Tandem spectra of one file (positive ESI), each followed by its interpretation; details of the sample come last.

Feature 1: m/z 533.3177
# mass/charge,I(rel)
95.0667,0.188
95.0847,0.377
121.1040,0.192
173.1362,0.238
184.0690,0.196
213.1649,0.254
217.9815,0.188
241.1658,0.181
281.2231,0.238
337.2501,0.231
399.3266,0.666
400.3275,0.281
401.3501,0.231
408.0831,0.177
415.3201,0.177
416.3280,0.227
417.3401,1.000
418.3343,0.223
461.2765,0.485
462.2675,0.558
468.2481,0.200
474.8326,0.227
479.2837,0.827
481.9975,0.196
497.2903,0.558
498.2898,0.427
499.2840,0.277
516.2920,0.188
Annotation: Ion formula probably C27H49O8S+. A better scan would help confirm this. Retention 358 s.

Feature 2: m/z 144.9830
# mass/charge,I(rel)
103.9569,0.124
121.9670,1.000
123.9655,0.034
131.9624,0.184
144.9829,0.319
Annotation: Reads as chromium adduct ion (CrC2H7NO3+). A better scan would help confirm this. Retention 349 s.

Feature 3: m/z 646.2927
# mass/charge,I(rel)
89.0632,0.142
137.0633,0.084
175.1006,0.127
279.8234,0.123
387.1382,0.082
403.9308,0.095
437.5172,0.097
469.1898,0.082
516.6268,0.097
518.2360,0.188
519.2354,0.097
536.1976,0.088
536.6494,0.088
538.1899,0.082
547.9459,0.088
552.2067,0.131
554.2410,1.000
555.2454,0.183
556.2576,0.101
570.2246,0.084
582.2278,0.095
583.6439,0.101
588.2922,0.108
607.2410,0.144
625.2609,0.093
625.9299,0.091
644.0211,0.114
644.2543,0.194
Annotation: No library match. Formula: undetermined. Retention 355 s.

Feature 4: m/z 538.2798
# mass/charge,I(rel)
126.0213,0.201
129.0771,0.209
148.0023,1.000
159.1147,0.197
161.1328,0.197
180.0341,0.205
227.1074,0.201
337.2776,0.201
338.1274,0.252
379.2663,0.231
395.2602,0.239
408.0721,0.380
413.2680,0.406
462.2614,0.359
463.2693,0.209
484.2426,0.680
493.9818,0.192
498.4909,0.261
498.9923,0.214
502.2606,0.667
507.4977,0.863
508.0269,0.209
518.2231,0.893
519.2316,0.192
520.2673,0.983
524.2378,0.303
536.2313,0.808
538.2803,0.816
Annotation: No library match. Formula: undetermined. Losses from the precursor: 2 H2O to 502.2606. Retention 349 s.

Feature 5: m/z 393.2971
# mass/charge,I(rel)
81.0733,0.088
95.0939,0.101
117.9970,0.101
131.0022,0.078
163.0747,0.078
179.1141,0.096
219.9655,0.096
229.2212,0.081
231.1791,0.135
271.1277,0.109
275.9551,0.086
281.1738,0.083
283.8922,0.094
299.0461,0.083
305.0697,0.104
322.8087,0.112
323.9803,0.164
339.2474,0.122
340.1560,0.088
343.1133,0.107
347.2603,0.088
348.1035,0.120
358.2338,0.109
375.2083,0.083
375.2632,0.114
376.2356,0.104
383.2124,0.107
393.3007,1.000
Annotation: Ion formula probably C22H42NaO4+. Another ion of the same compound would help confirm this. Much of the strong signal is not assigned to this ion. Retention 353 s.

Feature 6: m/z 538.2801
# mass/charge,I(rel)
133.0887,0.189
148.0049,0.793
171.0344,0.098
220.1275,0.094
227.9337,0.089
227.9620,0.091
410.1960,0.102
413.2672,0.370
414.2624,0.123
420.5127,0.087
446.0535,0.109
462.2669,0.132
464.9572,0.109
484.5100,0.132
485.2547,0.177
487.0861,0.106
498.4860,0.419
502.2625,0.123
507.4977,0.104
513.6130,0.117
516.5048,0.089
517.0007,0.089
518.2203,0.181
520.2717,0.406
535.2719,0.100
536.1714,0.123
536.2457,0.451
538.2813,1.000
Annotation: C26H45NNaO7S+; most likely C26H45NO7S as [M+Na]+. No structure assigned. Retention 350 s.

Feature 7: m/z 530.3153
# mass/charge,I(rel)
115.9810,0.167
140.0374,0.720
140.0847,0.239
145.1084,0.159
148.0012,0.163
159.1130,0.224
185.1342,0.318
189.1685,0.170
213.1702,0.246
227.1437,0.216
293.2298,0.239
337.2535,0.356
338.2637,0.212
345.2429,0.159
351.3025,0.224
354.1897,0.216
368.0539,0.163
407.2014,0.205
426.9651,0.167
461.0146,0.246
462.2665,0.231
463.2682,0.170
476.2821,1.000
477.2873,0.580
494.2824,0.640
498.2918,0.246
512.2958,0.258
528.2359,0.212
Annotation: Ion formula probably C27H48NO7S+. Retention 354 s.

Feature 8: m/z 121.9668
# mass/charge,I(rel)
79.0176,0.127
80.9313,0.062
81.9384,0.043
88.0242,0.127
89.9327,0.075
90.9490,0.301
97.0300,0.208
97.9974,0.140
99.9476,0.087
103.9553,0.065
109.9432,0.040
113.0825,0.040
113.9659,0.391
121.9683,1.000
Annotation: Reads as inorganic or metal-containing ion. Retention 348 s.

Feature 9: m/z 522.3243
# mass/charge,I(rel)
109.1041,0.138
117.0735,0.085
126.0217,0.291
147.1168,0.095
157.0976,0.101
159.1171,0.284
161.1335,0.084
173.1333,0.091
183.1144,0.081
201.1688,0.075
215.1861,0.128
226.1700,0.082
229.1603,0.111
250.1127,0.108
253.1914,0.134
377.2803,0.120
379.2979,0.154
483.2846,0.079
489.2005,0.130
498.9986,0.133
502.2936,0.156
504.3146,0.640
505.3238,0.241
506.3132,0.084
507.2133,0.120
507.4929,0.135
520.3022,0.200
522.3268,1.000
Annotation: Ion formula probably C29H48NO5S+. Retention 361 s.
Peaks:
m/z 117.0735 C6H13S+
m/z 126.0217 C2H8NO3S+
m/z 147.1168 C11H15+
m/z 159.1171 C12H15+
m/z 161.1335 C12H17+
m/z 173.1333 C13H17+
m/z 201.1688 C12H25S+
m/z 229.1603 C16H21O+
m/z 250.1127 C10H20NO4S+
m/z 504.3146 C29H46NO4S+
m/z 505.3238 C29H47NO4S+•
m/z 522.3268 C29H48NO5S+ precursor

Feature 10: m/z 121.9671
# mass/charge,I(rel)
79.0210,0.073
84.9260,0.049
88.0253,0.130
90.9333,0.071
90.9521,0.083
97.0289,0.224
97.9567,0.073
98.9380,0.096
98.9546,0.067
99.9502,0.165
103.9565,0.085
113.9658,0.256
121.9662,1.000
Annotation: Reads as inorganic or metal-containing ion. A better scan would help confirm this. Retention 345 s.

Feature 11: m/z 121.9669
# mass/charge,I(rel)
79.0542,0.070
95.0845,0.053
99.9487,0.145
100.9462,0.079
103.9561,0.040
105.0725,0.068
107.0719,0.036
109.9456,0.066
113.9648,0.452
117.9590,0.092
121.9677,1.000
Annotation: Reads as inorganic or metal-containing ion. Retention 350 s.

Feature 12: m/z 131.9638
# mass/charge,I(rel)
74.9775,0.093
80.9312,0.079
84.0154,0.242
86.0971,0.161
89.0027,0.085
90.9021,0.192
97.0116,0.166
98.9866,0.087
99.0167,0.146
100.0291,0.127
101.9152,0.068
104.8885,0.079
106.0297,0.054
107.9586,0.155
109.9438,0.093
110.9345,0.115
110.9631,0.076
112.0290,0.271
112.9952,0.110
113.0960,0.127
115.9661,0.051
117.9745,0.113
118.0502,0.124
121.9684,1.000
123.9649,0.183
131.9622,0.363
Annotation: Reads as inorganic or metal-containing ion. A better scan would help confirm this. Retention 358 s.

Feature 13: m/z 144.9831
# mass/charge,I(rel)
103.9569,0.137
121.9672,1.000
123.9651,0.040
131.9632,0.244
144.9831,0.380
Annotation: Reads as chromium adduct ion (CrC2H7NO3+). A better scan would help confirm this. Retention 347 s.

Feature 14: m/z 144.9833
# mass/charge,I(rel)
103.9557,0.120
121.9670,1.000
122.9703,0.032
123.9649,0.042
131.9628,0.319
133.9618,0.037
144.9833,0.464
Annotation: Reads as chromium adduct ion (CrC2H7NO3+). A better scan would help confirm this. Retention 346 s.

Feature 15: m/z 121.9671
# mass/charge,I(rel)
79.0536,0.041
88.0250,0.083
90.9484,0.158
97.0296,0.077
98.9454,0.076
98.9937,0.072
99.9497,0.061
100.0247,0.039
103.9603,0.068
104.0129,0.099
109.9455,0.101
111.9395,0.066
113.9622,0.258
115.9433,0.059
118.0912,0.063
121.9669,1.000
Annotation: Reads as inorganic or metal-containing ion. A better scan would help confirm this. Retention 351 s.

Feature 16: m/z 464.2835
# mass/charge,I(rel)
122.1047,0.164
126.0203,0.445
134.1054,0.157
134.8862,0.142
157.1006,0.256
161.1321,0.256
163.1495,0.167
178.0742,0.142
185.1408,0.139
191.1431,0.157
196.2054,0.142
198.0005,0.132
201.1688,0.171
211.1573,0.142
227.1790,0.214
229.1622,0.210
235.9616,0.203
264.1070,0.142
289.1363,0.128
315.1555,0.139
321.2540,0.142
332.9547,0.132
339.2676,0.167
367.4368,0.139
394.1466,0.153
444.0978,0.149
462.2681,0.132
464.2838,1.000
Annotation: Ion formula probably C26H42NO4S+. A better scan would help confirm this. Retention 353 s.

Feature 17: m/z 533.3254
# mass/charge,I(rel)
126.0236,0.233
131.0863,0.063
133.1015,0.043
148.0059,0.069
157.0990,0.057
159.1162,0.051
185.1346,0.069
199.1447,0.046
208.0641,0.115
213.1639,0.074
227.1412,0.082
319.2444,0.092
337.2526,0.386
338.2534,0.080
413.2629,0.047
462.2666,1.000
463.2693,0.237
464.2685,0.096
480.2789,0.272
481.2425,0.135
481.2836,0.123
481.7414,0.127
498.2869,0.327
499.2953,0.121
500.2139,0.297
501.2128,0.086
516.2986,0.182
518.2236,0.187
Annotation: Likely Taurocholic acid, CC(CCC(=O)NCCS(=O)(=O)O)C1CCC2C3C(O)CC4CC(O)CCC4(C)C3CC(O)C12C or a close isomer (C26H45NO7S, [M+NH4]+). Class: Steroids and steroid derivatives. Retention 342 s.
Peaks:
m/z 126.0236 C2H8NO3S+
m/z 131.0863 C10H11+
m/z 133.1015 C10H13+
m/z 157.0990 C7H13N2O2+
m/z 185.1346 C14H17+
m/z 199.1447 C10H19N2O2+
m/z 213.1639 C16H21+
m/z 227.1412 C11H19N2O3+
m/z 337.2526 C16H37N2O3S+
m/z 413.2629 C25H37N2OS+
m/z 480.2789 C26H42NO5S+
Possible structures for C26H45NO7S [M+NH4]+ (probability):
Taurocholic acid, CC(CCC(=O)NCCS(=O)(=O)O)C1CCC2C3C(O)CC4CC(O)CCC4(C)C3CC(O)C12C (0.43)
CC(CCC(=O)NCCS(=O)(=O)O)C1CCC2C3(O)CCC4CC(O)CCC4(C)C3CC(O)C12C (0.09)
CC(CCC(=O)NCCS(=O)(=O)O)C1CCC2C3C(O)CC4CC(O)CCC4(C)C3(O)CCC12C (0.05)
CC1CC(O)CC2CC(O)C3C(CC(O)C4(C)C(C(C)CCC(=O)NCCS(=O)(=O)O)CCC34)C12 (0.05)
CC(CCC(=O)NCCS(=O)(=O)O)C1C(O)CC2C3C(O)CC4CC(O)CCC4(C)C3CCC21C (0.04)
none of these (0.34)

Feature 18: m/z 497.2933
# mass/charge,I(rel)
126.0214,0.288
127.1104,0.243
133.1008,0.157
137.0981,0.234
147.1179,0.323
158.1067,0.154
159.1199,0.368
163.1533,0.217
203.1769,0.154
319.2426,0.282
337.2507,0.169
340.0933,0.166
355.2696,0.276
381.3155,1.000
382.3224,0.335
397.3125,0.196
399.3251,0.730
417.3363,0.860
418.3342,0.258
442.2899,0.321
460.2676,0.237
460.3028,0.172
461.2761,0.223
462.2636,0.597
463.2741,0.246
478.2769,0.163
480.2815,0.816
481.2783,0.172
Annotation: Ion formula probably C27H45O6S+. Retention 360 s.

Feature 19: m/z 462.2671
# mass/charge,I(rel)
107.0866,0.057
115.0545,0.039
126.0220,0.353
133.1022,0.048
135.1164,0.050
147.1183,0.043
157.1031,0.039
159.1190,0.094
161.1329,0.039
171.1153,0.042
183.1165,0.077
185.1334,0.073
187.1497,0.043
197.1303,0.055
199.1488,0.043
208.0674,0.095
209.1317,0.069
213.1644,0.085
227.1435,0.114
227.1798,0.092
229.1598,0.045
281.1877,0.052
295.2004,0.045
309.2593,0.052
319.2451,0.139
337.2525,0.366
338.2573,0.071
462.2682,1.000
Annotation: Ion formula probably C26H40NO4S+. Retention 342 s.
Peaks:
m/z 107.0866 C8H11+
m/z 115.0545 C9H7+
m/z 126.0220 C2H8NO3S+
m/z 133.1022 C10H13+
m/z 147.1183 C11H15+
m/z 157.1031 C12H13+
m/z 161.1329 C12H17+
m/z 185.1334 C14H17+
m/z 187.1497 C14H19+
m/z 199.1488 C15H19+
m/z 213.1644 C16H21+
m/z 227.1435 C16H19O+
m/z 227.1798 C17H23+
m/z 229.1598 C16H21O+
m/z 309.2593 C23H33+
m/z 319.2451 C24H31+
m/z 462.2682 C26H40NO4S+ precursor

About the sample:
Species: Mus musculus
MS platform: maXis 4G
Preparation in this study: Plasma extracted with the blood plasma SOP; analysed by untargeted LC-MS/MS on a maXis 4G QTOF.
Group: germ-free mouse
Project: Nobel twin study blood plasma
